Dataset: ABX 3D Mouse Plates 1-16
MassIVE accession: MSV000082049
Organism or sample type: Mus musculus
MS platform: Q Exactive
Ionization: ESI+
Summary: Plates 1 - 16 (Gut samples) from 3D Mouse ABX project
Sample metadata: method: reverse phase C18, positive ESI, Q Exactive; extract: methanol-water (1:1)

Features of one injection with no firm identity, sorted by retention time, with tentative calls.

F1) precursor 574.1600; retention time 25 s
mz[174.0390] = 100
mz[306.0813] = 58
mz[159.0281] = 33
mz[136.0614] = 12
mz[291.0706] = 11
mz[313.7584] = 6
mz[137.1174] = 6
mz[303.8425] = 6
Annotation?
No confident match or formula.

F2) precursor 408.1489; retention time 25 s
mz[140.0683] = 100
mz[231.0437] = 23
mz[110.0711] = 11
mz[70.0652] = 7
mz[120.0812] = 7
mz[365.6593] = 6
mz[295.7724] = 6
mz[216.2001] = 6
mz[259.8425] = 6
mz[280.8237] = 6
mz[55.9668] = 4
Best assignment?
Low-mass fragments fit 120.0812 C8H10N+, 110.0711 C5H8N3+, 70.0652 C4H8N+.

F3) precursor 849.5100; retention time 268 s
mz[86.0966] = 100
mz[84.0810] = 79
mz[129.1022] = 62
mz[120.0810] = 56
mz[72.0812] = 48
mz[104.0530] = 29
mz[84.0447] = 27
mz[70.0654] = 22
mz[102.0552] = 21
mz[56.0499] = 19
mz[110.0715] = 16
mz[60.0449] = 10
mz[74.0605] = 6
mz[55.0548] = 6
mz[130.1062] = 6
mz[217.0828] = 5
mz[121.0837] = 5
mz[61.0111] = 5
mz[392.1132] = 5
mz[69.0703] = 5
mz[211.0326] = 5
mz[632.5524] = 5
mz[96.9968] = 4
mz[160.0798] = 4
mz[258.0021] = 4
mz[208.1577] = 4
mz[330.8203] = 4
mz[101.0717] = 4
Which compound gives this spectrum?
Low-mass fragments fit 129.1022 C6H13N2O+, 86.0966 C5H12N+, 84.0810 C5H10N+.

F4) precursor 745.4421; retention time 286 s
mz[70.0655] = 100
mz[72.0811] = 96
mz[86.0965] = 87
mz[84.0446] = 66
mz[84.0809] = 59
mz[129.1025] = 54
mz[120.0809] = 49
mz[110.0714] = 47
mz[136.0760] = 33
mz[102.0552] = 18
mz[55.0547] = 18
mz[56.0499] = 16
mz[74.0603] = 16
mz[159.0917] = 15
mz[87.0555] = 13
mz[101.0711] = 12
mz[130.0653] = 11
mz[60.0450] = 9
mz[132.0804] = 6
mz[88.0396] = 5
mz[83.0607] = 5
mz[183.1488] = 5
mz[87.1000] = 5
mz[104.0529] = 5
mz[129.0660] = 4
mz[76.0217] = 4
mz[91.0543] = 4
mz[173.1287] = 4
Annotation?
Low-mass fragments fit 86.0965 C5H12N+, 72.0811 C4H10N+, 70.0655 C4H8N+.

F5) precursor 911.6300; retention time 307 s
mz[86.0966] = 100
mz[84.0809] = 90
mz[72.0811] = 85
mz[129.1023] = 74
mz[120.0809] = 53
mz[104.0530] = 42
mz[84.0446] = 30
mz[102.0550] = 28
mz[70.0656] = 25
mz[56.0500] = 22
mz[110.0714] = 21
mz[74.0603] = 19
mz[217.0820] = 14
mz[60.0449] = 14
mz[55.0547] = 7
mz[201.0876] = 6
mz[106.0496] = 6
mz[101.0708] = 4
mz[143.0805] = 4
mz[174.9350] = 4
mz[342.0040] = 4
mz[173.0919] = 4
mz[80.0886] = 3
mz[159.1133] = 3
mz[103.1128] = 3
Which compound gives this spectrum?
Low-mass fragments fit 86.0966 C5H12N+, 84.0809 C5H10N+, 72.0811 C4H10N+.

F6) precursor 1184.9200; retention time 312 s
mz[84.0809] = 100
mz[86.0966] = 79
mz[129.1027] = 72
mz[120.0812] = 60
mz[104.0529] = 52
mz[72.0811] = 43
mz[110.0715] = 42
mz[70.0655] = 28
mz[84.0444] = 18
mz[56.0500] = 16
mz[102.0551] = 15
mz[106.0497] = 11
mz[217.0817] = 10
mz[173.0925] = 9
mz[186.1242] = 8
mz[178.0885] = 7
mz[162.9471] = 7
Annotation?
Low-mass fragments fit 129.1027 C6H13N2O+, 86.0966 C5H12N+, 84.0809 C5H10N+.

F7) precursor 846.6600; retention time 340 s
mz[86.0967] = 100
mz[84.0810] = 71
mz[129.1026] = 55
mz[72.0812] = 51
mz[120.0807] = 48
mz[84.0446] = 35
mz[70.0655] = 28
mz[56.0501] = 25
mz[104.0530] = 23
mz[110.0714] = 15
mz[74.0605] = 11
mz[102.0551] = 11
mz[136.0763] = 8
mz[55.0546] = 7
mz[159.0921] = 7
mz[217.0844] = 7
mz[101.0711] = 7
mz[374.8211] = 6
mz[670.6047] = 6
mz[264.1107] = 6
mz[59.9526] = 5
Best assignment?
Low-mass fragments fit 129.1026 C6H13N2O+, 86.0967 C5H12N+, 84.0810 C5H10N+.
